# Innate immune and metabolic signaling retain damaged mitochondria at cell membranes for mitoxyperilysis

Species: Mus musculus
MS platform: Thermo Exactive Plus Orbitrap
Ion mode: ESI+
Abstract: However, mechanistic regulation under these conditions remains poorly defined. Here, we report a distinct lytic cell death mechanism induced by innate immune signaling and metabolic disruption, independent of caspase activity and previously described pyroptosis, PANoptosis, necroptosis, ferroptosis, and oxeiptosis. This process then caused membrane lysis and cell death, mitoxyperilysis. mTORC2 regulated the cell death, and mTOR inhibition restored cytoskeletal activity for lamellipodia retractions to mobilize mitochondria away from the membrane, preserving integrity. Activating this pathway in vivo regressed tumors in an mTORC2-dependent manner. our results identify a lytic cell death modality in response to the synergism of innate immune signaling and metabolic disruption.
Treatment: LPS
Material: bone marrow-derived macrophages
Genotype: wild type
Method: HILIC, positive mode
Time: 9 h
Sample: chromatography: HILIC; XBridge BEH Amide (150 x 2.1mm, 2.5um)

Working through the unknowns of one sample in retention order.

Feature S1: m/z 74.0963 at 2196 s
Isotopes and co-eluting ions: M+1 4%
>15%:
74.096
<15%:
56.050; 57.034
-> Tentative composition C4H12N+.

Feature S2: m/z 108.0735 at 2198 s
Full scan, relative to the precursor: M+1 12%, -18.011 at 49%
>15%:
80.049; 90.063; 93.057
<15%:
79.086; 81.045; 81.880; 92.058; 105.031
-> Tentative composition C4H11O3+. The selected precursor is its M+1 isotope peak.

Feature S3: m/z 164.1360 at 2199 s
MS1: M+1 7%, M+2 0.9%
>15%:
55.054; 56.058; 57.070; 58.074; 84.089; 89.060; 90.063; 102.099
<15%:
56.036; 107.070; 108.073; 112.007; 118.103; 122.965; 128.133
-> Precursor loses C4H8 to 108.073.

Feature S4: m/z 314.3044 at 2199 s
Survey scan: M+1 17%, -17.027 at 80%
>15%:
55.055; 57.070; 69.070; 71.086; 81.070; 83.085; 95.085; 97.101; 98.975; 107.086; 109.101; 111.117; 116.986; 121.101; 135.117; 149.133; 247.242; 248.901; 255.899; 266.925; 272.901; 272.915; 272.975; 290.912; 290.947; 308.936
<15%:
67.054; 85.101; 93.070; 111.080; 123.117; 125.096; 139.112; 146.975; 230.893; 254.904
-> Composition C19H40NO2+; not identified further.
Fragment ions: m/z 247.242 C18H31+ (CH9NO2 lost) | m/z 149.133 C11H17+ (C8H23NO2 lost) | m/z 139.112 C9H15O+ (C10H25NO lost) | m/z 135.117 C10H15+ (C9H25NO2 lost) | m/z 125.096 C8H13O+ (C11H27NO lost) | m/z 123.117 C9H15+ (C10H25NO2 lost) | m/z 121.101 C9H13+ (C10H27NO2 lost) | m/z 111.117 C8H15+ | m/z 111.080 C7H11O+ | m/z 109.101 C8H13+ | m/z 107.086 C8H11+ | m/z 97.101 C7H13+ | m/z 95.085 C7H11+ | m/z 93.070 C7H9+ | m/z 85.101 C6H13+ | m/z 83.085 C6H11+ | m/z 81.070 C6H9+ | m/z 71.086 C5H11+ | m/z 69.070 C5H9+ | m/z 67.054 C5H7+ | m/z 57.070 C4H9+ | m/z 55.055 C4H7+

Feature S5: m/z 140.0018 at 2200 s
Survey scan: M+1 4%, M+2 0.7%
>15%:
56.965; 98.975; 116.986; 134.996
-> Reads as inorganic or metal-containing ion.

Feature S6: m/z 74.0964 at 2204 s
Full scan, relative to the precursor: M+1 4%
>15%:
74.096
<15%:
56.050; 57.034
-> Tentative composition C4H12N+.

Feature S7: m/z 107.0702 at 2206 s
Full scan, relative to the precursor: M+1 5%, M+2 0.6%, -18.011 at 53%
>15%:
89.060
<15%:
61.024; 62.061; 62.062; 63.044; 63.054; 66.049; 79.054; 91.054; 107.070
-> [M+H]+ of C4H10O3; best candidate, uncertain: Diethylene glycol, OCCOCCO. The call may need more than this one scan.
Possible structures for C4H10O3 [M+H]+ (probability): Diethylene glycol, OCCOCCO: 55% | none of these: 45%
Fragment ions: m/z 107.070 precursor | m/z 89.060 C4H9O2+ (H2O lost) | m/z 63.044 C2H7O2+ (C2H4O lost)

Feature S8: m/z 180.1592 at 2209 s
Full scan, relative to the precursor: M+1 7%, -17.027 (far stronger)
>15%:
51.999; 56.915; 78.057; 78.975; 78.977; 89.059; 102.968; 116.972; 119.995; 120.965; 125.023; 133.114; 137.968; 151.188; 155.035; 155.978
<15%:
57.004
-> Reads as inorganic or metal-containing ion. A better scan would help confirm this.

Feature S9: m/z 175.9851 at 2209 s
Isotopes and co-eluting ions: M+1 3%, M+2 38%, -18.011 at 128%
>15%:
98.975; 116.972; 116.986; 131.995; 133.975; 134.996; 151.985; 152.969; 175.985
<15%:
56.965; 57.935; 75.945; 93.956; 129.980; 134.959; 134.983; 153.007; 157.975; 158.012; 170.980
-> Reads as inorganic or metal-containing ion.

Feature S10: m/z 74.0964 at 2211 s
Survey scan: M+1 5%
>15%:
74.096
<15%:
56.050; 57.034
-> Tentative composition C4H12N+.

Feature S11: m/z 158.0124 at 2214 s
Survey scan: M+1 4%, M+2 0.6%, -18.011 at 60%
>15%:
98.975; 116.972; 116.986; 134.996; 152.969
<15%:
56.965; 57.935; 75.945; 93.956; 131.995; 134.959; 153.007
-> Reads as inorganic or metal-containing ion.

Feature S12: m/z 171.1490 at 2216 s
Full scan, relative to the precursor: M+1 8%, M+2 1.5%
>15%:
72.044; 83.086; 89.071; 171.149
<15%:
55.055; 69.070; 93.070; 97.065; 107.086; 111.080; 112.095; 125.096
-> C9H19N2O+; most likely C9H18N2O as [M+H]+. No structure assigned.
Possible structures for C9H18N2O [M+H]+ (probability): 3-Cyclohexyl-1,1-dimethylurea, CN(C)C(=O)NC1CCCCC1: 28% | none of these: 72%
Fragment ions: m/z 171.149 precursor | m/z 89.071 C3H9N2O+ (C6H10 lost) | m/z 83.086 C6H11+ (C3H8N2O lost) | m/z 72.044 C3H6NO+ (C6H13N lost) | m/z 55.055 C4H7+ (C5H12N2O lost)

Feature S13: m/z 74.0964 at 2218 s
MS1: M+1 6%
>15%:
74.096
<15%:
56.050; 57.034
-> Tentative composition C4H12N+.

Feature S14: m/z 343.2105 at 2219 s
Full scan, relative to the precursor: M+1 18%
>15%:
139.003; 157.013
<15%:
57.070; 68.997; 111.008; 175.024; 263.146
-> Tentatively tributyl (Z)-prop-1-ene-1,2,3-tricarboxylate, CCCCOC(=O)C=C(CC(=O)OCCCC)C(=O)OCCCC or a related isomer (C18H30O6, [M+H]+). Class: Carboxylic acids and derivatives.
Fragment ions: m/z 157.013 C6H5O5+ (C12H26O lost) | m/z 111.008 C5H3O3+ | m/z 57.070 C4H9+

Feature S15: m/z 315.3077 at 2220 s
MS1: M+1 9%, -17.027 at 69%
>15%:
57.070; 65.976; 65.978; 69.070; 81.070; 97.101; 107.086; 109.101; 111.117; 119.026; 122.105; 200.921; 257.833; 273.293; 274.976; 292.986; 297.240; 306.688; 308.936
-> Composition C19H40NO2+; not identified further. The selected precursor is its M+1 isotope peak.

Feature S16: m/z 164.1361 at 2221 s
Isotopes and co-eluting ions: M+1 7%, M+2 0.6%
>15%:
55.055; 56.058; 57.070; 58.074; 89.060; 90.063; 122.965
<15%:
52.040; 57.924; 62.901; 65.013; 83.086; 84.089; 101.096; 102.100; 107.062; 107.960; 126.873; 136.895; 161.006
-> Unknown.
